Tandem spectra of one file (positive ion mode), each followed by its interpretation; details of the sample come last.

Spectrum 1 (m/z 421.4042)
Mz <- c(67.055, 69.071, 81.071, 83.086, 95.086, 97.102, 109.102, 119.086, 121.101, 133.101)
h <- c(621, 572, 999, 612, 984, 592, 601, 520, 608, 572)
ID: By mass alone: 121.101 C9H13+, 119.086 C9H11+, 109.102 C8H13+, 97.102 C7H13+, 95.086 C7H11+, 83.086 C6H11+, 81.071 C6H9+, 69.071 C5H9+, 67.055 C5H7+. RT = 3708 s

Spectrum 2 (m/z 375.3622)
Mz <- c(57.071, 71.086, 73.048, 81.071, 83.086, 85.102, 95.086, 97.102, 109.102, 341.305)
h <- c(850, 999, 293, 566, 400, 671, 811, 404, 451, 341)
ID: By mass alone: 109.102 C8H13+, 97.102 C7H13+, 95.086 C7H11+, 85.102 C6H13+, 83.086 C6H11+, 81.071 C6H9+, 71.086 C5H11+. RT = 3695 s

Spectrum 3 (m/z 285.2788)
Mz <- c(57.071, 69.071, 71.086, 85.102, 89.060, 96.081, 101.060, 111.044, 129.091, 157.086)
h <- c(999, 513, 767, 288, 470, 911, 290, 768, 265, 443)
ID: By mass alone: 129.091 C7H13O2+, 101.060 C5H9O2+, 89.060 C4H9O2+, 85.102 C6H13+, 71.086 C5H11+, 69.071 C5H9+. Commonly read as 89.060 (polyethylene glycol unit), though other structures fit. RT = 3718 s

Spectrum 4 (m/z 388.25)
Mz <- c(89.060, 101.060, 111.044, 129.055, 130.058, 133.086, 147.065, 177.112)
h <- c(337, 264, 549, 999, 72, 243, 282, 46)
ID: By mass alone: 129.055 C6H9O3+, 111.044 C6H7O2+, 101.060 C5H9O2+, 89.060 C4H9O2+. Commonly read as 89.060 (polyethylene glycol unit), though other structures fit. RT = 3705 s

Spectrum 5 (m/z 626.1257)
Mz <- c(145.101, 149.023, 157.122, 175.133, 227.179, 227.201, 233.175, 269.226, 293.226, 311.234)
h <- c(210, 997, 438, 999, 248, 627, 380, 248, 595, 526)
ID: Unassigned. RT = 3717 s

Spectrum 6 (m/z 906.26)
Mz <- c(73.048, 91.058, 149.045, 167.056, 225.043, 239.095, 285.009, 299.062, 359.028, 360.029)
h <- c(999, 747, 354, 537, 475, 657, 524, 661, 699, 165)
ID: Reads as siloxane background ion. (p = 0.95). RT = 3700 s

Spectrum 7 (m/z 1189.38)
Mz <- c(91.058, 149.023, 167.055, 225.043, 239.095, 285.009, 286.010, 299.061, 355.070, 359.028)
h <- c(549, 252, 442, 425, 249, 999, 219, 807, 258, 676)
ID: Reads as siloxane background ion. (p = 0.95). RT = 3712 s

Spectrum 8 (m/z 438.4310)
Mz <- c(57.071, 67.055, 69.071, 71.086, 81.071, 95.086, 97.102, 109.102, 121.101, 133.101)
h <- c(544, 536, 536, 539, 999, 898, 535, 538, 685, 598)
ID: By mass alone: 121.101 C9H13+, 109.102 C8H13+, 97.102 C7H13+, 95.086 C7H11+, 81.071 C6H9+, 71.086 C5H11+, 69.071 C5H9+, 67.055 C5H7+. RT = 3721 s

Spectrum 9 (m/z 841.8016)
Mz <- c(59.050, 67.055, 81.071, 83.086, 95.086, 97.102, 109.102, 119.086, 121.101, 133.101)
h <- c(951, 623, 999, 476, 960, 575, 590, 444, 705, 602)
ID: By mass alone: 121.101 C9H13+, 119.086 C9H11+, 109.102 C8H13+, 97.102 C7H13+, 95.086 C7H11+, 83.086 C6H11+, 81.071 C6H9+, 67.055 C5H7+, 59.050 C3H7O+. RT = 3710 s

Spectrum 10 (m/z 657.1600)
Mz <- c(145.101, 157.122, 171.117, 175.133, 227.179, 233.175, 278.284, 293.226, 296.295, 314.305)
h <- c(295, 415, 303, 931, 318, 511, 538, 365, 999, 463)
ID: Unassigned. RT = 3714 s

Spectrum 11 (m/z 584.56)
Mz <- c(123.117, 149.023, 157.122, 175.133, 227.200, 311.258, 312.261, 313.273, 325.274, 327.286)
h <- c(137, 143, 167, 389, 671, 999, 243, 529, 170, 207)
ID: By mass alone: 123.117 C9H15+. RT = 3702 s

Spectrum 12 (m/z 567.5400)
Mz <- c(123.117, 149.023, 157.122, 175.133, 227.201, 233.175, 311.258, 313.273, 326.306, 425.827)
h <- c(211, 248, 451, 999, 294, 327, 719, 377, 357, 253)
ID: By mass alone: 123.117 C9H15+. RT = 3704 s

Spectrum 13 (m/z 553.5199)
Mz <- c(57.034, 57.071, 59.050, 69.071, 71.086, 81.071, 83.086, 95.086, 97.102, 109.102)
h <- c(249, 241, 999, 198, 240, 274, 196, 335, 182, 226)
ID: By mass alone: 109.102 C8H13+, 97.102 C7H13+, 95.086 C7H11+, 83.086 C6H11+, 81.071 C6H9+, 71.086 C5H11+, 69.071 C5H9+, 59.050 C3H7O+. RT = 3705 s

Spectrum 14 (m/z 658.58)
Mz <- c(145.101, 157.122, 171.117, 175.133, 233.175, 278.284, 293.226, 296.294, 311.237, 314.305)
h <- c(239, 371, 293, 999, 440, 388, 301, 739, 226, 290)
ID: No annotation. RT = 3717 s

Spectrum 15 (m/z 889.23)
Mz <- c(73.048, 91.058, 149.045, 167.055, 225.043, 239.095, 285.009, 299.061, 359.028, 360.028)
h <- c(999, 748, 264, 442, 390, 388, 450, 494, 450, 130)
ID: Reads as siloxane background ion. (p = 0.95). RT = 3701 s

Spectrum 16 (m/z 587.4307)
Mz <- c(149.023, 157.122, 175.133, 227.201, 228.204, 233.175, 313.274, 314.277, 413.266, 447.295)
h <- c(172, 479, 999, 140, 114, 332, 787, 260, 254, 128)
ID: Not annotated. RT = 3713 s

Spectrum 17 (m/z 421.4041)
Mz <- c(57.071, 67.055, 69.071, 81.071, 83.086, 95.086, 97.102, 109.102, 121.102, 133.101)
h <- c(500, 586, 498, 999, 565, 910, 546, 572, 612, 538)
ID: By mass alone: 121.102 C9H13+, 109.102 C8H13+, 97.102 C7H13+, 95.086 C7H11+, 83.086 C6H11+, 81.071 C6H9+, 69.071 C5H9+, 67.055 C5H7+. RT = 3697 s

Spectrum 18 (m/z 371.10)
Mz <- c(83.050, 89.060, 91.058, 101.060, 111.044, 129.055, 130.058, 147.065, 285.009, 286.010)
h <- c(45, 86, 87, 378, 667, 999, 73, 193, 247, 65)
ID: By mass alone: 129.055 C6H9O3+, 111.044 C6H7O2+, 101.060 C5H9O2+, 89.060 C4H9O2+. RT = 3698 s

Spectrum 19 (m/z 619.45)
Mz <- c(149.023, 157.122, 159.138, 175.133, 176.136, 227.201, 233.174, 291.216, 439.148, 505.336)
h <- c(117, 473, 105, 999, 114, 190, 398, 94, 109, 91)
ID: No confident match or formula. RT = 3719 s

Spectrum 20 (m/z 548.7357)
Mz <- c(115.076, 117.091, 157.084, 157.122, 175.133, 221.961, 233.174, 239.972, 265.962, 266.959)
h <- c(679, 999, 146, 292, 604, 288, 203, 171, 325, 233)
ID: By mass alone: 117.091 C6H13O2+, 115.076 C6H11O2+. RT = 3710 s

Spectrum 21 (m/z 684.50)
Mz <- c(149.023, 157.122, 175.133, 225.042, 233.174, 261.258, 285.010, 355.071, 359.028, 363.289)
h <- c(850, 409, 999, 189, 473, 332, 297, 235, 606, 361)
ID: No confident match or formula. RT = 3694 s

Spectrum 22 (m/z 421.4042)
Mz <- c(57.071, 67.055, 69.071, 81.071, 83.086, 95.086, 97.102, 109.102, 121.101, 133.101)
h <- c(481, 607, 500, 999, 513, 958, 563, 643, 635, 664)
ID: By mass alone: 121.101 C9H13+, 109.102 C8H13+, 97.102 C7H13+, 95.086 C7H11+, 83.086 C6H11+, 81.071 C6H9+, 69.071 C5H9+, 67.055 C5H7+. RT = 3718 s

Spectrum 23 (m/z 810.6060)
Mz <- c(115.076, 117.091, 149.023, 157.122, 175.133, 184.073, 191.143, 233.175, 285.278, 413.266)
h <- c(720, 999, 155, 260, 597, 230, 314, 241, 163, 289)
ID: By mass alone: 117.091 C6H13O2+, 115.076 C6H11O2+. RT = 3718 s

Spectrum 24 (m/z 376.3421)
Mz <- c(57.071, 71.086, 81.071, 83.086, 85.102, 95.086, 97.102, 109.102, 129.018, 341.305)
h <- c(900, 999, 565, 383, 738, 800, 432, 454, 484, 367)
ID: By mass alone: 109.102 C8H13+, 97.102 C7H13+, 95.086 C7H11+, 85.102 C6H13+, 83.086 C6H11+, 81.071 C6H9+, 71.086 C5H11+. RT = 3719 s

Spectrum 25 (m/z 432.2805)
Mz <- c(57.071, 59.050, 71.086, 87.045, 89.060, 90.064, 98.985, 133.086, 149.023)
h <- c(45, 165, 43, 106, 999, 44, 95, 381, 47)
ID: By mass alone: 89.060 C4H9O2+, 87.045 C4H7O2+, 59.050 C3H7O+. Commonly read as 89.060 (polyethylene glycol unit), though other structures fit. RT = 3693 s

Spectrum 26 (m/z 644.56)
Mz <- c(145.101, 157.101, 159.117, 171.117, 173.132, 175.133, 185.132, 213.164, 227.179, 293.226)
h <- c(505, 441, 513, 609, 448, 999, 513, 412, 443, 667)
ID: Unassigned. RT = 3719 s

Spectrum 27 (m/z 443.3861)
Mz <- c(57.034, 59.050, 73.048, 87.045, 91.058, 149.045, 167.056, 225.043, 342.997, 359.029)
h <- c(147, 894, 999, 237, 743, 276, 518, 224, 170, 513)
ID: By mass alone: 149.045 C5H9O5+, 87.045 C4H7O2+. RT = 3696 s

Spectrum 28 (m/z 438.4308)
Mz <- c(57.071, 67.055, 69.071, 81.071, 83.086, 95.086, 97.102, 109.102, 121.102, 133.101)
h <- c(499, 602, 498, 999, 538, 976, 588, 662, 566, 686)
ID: By mass alone: 121.102 C9H13+, 109.102 C8H13+, 97.102 C7H13+, 95.086 C7H11+, 83.086 C6H11+, 81.071 C6H9+, 69.071 C5H9+, 67.055 C5H7+. RT = 3699 s

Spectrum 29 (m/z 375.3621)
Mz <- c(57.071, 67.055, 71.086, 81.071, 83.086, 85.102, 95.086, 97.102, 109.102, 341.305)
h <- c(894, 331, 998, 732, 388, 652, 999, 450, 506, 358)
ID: By mass alone: 109.102 C8H13+, 97.102 C7H13+, 95.086 C7H11+, 85.102 C6H13+, 83.086 C6H11+, 81.071 C6H9+, 71.086 C5H11+, 67.055 C5H7+. RT = 3707 s

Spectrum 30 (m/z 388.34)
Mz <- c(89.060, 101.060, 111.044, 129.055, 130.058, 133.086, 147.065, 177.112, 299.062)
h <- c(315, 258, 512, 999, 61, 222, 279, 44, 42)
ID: By mass alone: 111.044 C6H7O2+, 101.060 C5H9O2+, 89.060 C4H9O2+. Commonly read as 89.060 (polyethylene glycol unit), though other structures fit. RT = 3702 s

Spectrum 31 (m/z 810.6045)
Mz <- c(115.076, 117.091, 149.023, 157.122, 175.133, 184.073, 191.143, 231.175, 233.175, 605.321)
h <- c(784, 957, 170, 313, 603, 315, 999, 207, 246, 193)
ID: By mass alone: 117.091 C6H13O2+, 115.076 C6H11O2+. RT = 3692 s

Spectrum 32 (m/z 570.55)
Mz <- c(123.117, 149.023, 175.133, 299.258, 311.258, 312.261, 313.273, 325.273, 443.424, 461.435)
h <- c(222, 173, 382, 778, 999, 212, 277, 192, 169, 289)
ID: By mass alone: 123.117 C9H15+. RT = 3705 s

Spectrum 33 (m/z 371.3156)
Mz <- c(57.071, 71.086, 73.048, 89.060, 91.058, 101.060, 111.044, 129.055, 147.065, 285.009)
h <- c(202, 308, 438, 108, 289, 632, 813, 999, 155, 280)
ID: By mass alone: 129.055 C6H9O3+, 111.044 C6H7O2+, 101.060 C5H9O2+, 89.060 C4H9O2+, 71.086 C5H11+. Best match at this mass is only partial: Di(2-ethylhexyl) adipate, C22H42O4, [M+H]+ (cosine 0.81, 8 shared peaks). RT = 3697 s

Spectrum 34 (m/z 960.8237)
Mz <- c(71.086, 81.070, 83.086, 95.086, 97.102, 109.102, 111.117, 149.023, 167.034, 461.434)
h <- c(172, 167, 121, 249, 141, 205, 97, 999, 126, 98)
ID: By mass alone: 111.117 C8H15+, 109.102 C8H13+, 97.102 C7H13+, 95.086 C7H11+, 83.086 C6H11+, 81.070 C6H9+, 71.086 C5H11+. RT = 3693 s

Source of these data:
Species: Theonella swinhoei
Acquired on: Q Exactive
Material: whole sponge
Strain: yellow chemotype
Dataset: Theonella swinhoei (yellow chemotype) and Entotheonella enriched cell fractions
